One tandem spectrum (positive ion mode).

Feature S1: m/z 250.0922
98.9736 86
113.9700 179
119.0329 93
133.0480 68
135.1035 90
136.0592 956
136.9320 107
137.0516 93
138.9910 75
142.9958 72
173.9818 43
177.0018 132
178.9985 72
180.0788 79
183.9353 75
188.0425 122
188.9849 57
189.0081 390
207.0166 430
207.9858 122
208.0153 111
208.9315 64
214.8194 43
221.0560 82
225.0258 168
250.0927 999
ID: Best ion formula, uncertain: C10H12N5O3+. Eluted at 2.3 min.

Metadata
Source: Mus musculus
Acquired on: Bruker impact HD (Q-TOF)
Preparation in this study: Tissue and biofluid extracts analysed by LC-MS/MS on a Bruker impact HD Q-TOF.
Time: embryonic day 17.5
Dataset: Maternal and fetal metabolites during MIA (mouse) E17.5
Keywords: Microbiome, pregnancy, fetomaternal
Accession: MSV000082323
